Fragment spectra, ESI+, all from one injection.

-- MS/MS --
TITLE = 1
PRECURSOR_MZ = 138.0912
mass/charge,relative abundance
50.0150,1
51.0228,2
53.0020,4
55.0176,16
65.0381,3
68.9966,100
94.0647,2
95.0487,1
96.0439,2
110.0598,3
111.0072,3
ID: The ion is C8H12NO+. Some main peaks are unassigned, so the spectrum may be mixed.

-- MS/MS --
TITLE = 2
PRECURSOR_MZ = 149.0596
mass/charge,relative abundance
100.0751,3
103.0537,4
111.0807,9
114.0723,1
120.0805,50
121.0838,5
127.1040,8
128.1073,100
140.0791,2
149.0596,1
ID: No annotation.

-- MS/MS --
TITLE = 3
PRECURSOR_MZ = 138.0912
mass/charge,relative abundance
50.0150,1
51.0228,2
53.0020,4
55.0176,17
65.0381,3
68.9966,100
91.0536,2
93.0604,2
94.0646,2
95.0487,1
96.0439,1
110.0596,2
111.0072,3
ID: The ion is C8H12NO+. Some main peaks are unassigned, so the spectrum may be mixed.

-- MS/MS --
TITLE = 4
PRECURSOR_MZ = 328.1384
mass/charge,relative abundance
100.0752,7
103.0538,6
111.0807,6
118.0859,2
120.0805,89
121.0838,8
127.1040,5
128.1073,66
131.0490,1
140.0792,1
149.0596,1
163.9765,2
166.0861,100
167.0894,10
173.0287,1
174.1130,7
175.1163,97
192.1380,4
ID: Tentative composition C15H22NO7+. Estimated probability 0.85.
Annotated peaks: 100.0752 = C5H10NO+; 103.0538 = C8H7+; 111.0807 = C7H11O+; 120.0805 = C8H10N+; 128.1073 = C7H14NO+; 166.0861 = C9H12NO2+; 174.1130 = C8H16NO3+

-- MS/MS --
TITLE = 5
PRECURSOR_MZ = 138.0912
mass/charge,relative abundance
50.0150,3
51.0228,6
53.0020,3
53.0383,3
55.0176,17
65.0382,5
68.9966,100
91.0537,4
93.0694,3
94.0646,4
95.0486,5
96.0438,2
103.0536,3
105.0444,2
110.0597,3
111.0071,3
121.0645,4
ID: The ion is C8H12NO+. Some main peaks are unassigned, so the spectrum may be mixed.

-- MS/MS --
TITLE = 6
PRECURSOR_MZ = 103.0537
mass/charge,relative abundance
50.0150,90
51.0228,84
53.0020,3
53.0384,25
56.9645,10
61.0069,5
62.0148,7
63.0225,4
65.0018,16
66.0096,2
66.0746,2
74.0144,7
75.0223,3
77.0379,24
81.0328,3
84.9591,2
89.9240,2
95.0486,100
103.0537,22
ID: The ion is C8H7+. Estimated probability 0.98.
Annotated peaks: 50.0150 = C4H2+•; 51.0228 = C4H3+ (loss of C4H4); 53.0384 = C4H5+ (loss of C4H2); 63.0225 = C5H3+ (loss of C3H4); 77.0379 = C6H5+ (loss of C2H2); 103.0537 = C8H7+ precursor

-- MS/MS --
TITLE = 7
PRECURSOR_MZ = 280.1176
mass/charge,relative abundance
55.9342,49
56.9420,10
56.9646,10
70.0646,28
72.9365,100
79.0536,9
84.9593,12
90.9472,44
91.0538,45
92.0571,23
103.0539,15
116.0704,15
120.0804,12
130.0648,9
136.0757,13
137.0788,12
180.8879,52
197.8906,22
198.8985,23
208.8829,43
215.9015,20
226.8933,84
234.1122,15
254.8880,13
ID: Tentative composition C14H18NO5+. Some main peaks are unassigned, so the spectrum may be mixed.

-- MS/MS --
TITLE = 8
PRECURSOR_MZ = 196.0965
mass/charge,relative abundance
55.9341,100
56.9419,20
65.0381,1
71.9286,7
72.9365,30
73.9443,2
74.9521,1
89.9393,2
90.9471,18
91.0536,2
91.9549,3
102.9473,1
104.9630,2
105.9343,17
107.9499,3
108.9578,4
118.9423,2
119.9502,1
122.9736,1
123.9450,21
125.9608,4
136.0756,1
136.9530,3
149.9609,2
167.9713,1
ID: Tentative composition C10H14NO3+. Some main peaks are unassigned, so the spectrum may be mixed.
